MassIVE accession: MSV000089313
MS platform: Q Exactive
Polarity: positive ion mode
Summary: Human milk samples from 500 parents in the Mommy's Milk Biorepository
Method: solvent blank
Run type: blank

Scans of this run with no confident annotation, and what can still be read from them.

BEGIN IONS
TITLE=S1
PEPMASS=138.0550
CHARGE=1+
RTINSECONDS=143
138.055 93 C7H8NO2+ (precursor)
121.076 56
111.968 35
110.060 59 C6H8NO+ (CO lost)
95.086 59
95.049 46 C6H7O+ (HNCO lost)
83.049 53 C5H7O+ (C2HNO lost)
82.065 70 C5H8N+ (C2O2 lost)
81.070 100
67.055 46 C5H7+ (C2HNO2 lost)
END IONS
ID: The ion is C7H8NO2+. Confidence 0.99.

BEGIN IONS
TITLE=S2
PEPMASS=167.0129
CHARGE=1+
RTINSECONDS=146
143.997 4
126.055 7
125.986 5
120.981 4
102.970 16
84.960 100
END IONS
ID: Probably not a sample metabolite as such: calcium adduct ion, CaC5H7N2O2+. Confidence 0.65.

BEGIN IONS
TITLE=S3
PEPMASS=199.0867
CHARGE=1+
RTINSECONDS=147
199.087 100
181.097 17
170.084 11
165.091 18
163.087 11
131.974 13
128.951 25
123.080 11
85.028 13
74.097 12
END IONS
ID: Tentative composition C12H11N2O+. This scan alone may not settle the call.

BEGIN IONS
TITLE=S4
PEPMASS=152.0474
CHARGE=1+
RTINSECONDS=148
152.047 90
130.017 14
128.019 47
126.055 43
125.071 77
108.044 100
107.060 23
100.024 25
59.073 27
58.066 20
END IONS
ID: Tentative composition C6H11KNO+. This ion alone may not settle the call. Much of the strong signal is not assigned to this ion.

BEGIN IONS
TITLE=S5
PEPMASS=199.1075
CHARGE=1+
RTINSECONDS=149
199.108 100 C9H15N2O3+ (precursor)
181.097 67 C9H13N2O2+ (H2O lost)
171.092 49
170.084 44
165.091 36
163.087 45 C9H11N2O+ (2 H2O lost)
135.945 34
128.951 59
95.086 35 C7H11+
74.097 43 C4H12N+
END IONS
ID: The ion is C9H15N2O3+. This scan alone may not settle the call. Confidence 0.93.
Chance of each structure for C9H14N2O3 [M+H]+: Metharbital, CCC1(CC)C(=O)NC(=O)N(C)C1=O (27%) | CCC(O)(CO)c1nccnc1OC (in silico) (3%) | other (70%)

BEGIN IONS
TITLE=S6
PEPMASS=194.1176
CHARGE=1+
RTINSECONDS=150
194.118 100 C11H16NO2+ (precursor)
149.071 5
149.060 8 C9H9O2+ (C2H7N lost)
148.076 7 C9H10NO+ (C2H6O lost)
136.048 7
135.044 48 C8H7O2+ (C3H9N lost)
134.060 6 C8H8NO+ (C3H8O lost)
98.060 7 C5H8NO+ (C6H8O lost)
89.060 14
58.066 20 C3H8N+
END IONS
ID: Tentatively 3,4-Methylenedioxy-N-methylamphetamine (MDMA), CNC(C)Cc1ccc2c(c1)OCO2 (C11H15NO2, [M+H]+). Likely class: Benzodioxoles. Confidence 0.50.
Chance of each structure: 3,4-Methylenedioxy-N-methylamphetamine (MDMA), CNC(C)Cc1ccc2c(c1)OCO2 as [M+H]+ (50%) | 1,3-Benzodioxolylbutanamine, CCC(N)Cc1ccc2c(c1)OCO2 as [M+H]+ (9%) | COc1ccc(C(=O)[N+](C)(C)C)cc1 as [M]+ (in silico) (4%) | (4-carboxyphenyl)methyl-trimethylazanium, C[N+](C)(C)Cc1ccc(C(=O)O)cc1 as [M]+ (3%) | other (34%)

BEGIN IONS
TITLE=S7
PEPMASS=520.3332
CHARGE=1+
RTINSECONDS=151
484.770 6
425.907 7
406.812 7
177.112 13 C8H17O4+
164.876 6
133.086 70 C6H13O3+
106.022 6
90.053 6
89.060 100 C4H9O2+
87.044 11 C4H7O2+
END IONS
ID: Tentatively undecaethylene glycol, OCCOCCOCCOCCOCCOCCOCCOCCOCCOCCOCCO (C22H46O12, [M+NH4]+). Likely class: Organooxygen compounds. This scan alone may not settle the call. Confidence 0.53.
Chance of each structure for C22H46O12 [M+NH4]+: undecaethylene glycol, OCCOCCOCCOCCOCCOCCOCCOCCOCCOCCOCCO (53%) | other (47%)

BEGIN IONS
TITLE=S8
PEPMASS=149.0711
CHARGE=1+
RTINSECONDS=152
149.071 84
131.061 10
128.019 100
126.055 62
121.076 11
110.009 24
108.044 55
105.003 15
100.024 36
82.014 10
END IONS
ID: Tentative composition C8H9N2O+. This scan alone may not settle the call. Much of the strong signal is not assigned to this ion.

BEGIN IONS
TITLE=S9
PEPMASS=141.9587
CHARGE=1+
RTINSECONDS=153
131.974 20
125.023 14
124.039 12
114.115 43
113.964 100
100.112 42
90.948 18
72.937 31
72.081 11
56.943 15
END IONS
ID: Likely inorganic or metal-containing ion. Confidence 0.80.

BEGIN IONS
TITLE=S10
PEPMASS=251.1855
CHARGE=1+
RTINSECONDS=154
233.092 6
215.082 8
197.117 5
192.066 5
173.071 5
117.091 16 C6H13O2+
60.053 4
59.050 100 C3H7O+
57.034 6 C3H5O+
END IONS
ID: Tentatively Tetrapropylene glycol, CC(O)COC(C)COC(C)COC(C)CO (C12H26O5, [M+H]+). This scan alone may not settle the call. Confidence 0.54.
Chance of each structure for C12H26O5 [M+H]+: Tetrapropylene glycol, CC(O)COC(C)COC(C)COC(C)CO (54%) | CC(O)COC(C)COCC(C)OCC(C)O (8%) | CCC(O)OC(C)COCC(C)OC(O)CC (4%) | 1-[2-[2-(2-hydroxypropoxy)propoxy]propoxy]propan-2-ol, CC(O)COCC(C)OCC(C)OCC(C)O (3%) | other (31%)

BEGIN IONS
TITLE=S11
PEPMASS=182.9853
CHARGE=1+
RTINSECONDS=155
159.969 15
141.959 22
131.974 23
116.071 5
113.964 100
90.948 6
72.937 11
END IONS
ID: Likely inorganic or metal-containing ion. Confidence 0.80.

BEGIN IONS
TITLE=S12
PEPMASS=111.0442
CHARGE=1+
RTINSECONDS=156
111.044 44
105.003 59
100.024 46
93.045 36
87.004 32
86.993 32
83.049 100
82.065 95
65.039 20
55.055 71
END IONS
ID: Precursor loses CO to 83.049, CH2O2 to 65.039. Fragments with one fitting formula: 83.049 C5H7O+, 65.039 C5H5+. No formula scored well. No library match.

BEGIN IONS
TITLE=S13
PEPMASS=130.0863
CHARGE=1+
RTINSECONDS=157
130.086 100 C6H12NO2+ (precursor)
112.076 49 C6H10NO+ (H2O lost)
97.008 24
95.049 19 C6H7O+ (H2O + NH3 lost)
88.953 61
87.004 23
84.081 60 C5H10N+ (CH2O2 lost)
84.045 26 C4H6NO+ (C2H6O lost)
83.049 18 C5H7O+ (CH5NO lost)
67.055 23 C5H7+ (CH5NO2 lost)
END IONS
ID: Likely formula C6H11NO2 ([M+H]+, ion C6H12NO2+). Confidence 0.82.

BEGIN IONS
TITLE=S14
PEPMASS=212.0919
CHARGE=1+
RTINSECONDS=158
212.092 60 C10H14NO4+ (precursor)
194.081 48 C10H12NO3+ (H2O lost)
185.071 48
152.071 38 C8H10NO2+ (C2H4O2 lost)
148.076 37 C9H10NO+ (CH2O2 + H2O lost)
111.044 64 C6H7O2+
107.086 38 C8H11+
97.065 36 C6H9O+
93.070 38 C7H9+
88.076 100 C4H10NO+
END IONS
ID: Likely formula C10H13NO4 ([M+H]+, ion C10H14NO4+). Confidence 0.84.

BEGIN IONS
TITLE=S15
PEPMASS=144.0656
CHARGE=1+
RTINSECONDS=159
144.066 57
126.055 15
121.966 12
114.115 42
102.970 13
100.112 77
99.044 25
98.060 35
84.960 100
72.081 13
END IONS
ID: The ion is C6H10NO3+. Much of the strong signal is not assigned to this ion.

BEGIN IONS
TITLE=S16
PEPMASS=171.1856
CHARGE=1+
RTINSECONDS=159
142.147 22
138.055 8
128.144 9 C8H18N+ (C2H5N lost)
127.039 14
126.055 22
109.101 10
101.116 8
100.112 100 C6H14N+ (C4H9N lost)
88.953 9
72.081 8 C4H10N+ (C6H13N lost)
END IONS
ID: Likely formula C10H22N2 ([M+H]+, ion C10H23N2+). Confidence 0.90.

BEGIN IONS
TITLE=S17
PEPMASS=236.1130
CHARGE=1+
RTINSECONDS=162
217.097 6
194.081 7
160.069 8
159.065 100 C7H11O4+ (C2H7NO2 lost)
111.044 7 C6H7O2+
90.977 6
86.096 5
81.034 6 C5H5O+
61.029 5 C2H5O2+
57.034 14 C3H5O+
END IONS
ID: Tentatively triacetin, CC(=O)OCC(COC(C)=O)OC(C)=O (C9H14O6, [M+NH4]+). Confidence 0.62.
Chance of each structure for C9H14O6 [M+NH4]+: triacetin, CC(=O)OCC(COC(C)=O)OC(C)=O (62%) | other (38%)

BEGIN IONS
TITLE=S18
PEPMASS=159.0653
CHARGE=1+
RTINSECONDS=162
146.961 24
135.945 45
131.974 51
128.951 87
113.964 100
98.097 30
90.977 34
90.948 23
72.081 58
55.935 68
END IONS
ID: No formula scored well. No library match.

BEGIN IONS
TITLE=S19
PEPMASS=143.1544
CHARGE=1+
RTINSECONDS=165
143.154 13 C8H19N2+ (precursor)
126.055 15
125.023 16
114.115 97
102.970 13
100.112 100 C6H14N+ (C2H5N lost)
99.044 18
98.060 35
84.960 90
72.081 21 C4H10N+ (C4H9N lost)
END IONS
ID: Likely formula C8H18N2 ([M+H]+, ion C8H19N2+). Confidence 0.81.

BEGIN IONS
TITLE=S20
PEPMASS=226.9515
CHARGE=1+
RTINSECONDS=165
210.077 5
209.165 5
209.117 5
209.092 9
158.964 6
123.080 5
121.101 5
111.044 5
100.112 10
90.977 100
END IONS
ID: Probably not a sample metabolite as such: salt cluster ion, C3H3O6Na4+. This scan alone may not settle the call. Confidence 0.95.

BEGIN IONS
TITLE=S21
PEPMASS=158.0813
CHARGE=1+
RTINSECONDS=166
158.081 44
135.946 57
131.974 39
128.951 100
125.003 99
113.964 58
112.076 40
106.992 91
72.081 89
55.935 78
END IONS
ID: Likely formula C7H11NO3 ([M+H]+, ion C7H12NO3+). Much of the strong signal is not assigned to this ion.

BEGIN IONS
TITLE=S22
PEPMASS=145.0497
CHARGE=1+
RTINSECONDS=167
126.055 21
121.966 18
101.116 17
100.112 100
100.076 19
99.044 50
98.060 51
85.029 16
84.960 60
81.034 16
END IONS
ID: Precursor loses CH2O2 to 99.044, C2H4O2 to 85.029, CH2O2 + H2O to 81.034. Fragments with one fitting formula: 99.044 C5H7O2+, 85.029 C4H5O2+, 81.034 C5H5O+. No formula scored well. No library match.

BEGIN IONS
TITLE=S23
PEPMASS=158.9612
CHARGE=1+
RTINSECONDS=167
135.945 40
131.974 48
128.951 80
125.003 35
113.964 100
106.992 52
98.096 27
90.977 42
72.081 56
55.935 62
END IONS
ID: Likely inorganic or metal-containing ion. Confidence 0.80.

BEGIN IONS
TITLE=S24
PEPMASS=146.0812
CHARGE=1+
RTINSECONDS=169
146.081 39 C6H12NO3+ (precursor)
128.071 14 C6H10NO2+ (H2O lost)
123.964 18
101.115 17
101.060 15 C5H9O2+ (CH3NO lost)
100.112 100
100.076 18 C5H10NO+ (CH2O2 lost)
99.044 37 C5H7O2+ (CH5NO lost)
83.049 15 C5H7O+ (CH5NO2 lost)
81.034 14 C5H5O+ (CH7NO2 lost)
END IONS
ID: The ion is C6H12NO3+. Confidence 0.99.
Chance of each structure for C6H11NO3 [M+H]+: 5-oxo-norleucine, CC(=O)CCC(N)C(=O)O (9%) | 6-amino-2-oxohexanoic acid, NCCCCC(=O)C(=O)O (3%) | other (88%)

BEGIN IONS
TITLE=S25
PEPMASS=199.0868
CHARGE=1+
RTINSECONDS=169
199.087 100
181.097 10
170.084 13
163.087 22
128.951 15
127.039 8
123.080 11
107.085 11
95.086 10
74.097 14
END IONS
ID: Fragments with one fitting formula: 123.080 C8H11O+, 107.085 C8H11+, 95.086 C7H11+. No formula scored well. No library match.

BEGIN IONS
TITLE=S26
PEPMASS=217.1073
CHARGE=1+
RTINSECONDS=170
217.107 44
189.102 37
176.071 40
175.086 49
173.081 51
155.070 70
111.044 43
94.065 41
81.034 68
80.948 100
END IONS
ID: Tentative composition C10H17O5+. This scan alone may not settle the call. Much of the strong signal is not assigned to this ion.

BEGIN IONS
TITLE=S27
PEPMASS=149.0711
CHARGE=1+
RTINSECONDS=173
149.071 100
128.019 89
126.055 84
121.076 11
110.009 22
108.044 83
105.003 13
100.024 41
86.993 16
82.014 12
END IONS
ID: Tentative composition C8H9N2O+. This scan alone may not settle the call. Much of the strong signal is not assigned to this ion.

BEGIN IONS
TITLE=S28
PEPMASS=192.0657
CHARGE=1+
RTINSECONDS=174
176.071 13
149.060 9 C9H9O2+ (HNCO lost)
148.076 10 C9H10NO+ (CO2 lost)
135.117 12
135.080 9
135.044 100 C8H7O2+ (C2H3NO lost)
126.055 10 C6H8NO2+ (C4H2O lost)
98.060 18
89.060 26
58.066 27
END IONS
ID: Tentative composition C10H10NO3+. Confidence 0.64.

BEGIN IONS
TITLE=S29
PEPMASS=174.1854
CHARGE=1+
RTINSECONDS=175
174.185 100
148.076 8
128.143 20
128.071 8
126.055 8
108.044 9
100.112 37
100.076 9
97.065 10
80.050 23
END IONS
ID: Likely formula C10H23NO ([M+H]+, ion C10H24NO+).

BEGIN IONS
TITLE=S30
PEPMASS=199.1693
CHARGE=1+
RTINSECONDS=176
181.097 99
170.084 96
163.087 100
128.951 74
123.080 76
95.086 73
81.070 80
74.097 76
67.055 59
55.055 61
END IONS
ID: Likely formula C12H22O2 ([M+H]+, ion C12H23O2+).

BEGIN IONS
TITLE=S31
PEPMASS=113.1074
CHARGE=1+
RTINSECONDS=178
113.107 52 C6H13N2+ (precursor)
96.081 100 C6H10N+ (NH3 lost)
96.044 15
86.060 19
85.076 15 C4H9N2+ (C2H4 lost)
72.937 24
72.081 25 C4H10N+ (C2H3N lost)
71.029 19
70.065 79 C4H8N+ (C2H5N lost)
58.066 14 C3H8N+ (C3H5N lost)
END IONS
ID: Likely formula C6H12N2 ([M+H]+, ion C6H13N2+). Confidence 0.87.

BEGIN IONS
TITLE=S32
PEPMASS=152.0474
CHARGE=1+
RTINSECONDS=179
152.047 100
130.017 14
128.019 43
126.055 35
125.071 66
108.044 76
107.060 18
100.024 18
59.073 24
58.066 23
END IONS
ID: Tentative composition C6H11KNO+. This ion alone may not settle the call. Much of the strong signal is not assigned to this ion.

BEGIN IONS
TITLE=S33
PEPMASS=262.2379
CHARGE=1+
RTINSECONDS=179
262.238 100 C14H32NO3+ (precursor)
249.299 4
244.227 5 C14H30NO2+ (H2O lost)
201.204 5
200.201 58 C12H26NO+ (C2H6O2 lost)
102.091 5 C5H12NO+
88.076 14 C4H10NO+
80.948 6
70.066 6 C4H8N+
58.066 5 C3H8N+
END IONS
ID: Tentatively 2-[2-(2-hydroxyethoxy)ethyl-octylamino]ethanol, CCCCCCCCN(CCO)CCOCCO (C14H31NO3, [M+H]+). Likely class: Organonitrogen compounds. Confidence 0.68.
Chance of each structure for C14H31NO3 [M+H]+: 2-[2-(2-hydroxyethoxy)ethyl-octylamino]ethanol, CCCCCCCCN(CCO)CCOCCO (68%) | other (32%)

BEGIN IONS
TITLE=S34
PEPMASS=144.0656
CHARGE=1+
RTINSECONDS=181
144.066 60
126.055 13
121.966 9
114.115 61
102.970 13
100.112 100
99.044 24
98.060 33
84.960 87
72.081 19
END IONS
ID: The ion is C6H10NO3+. This scan alone may not settle the call. Much of the strong signal is not assigned to this ion.
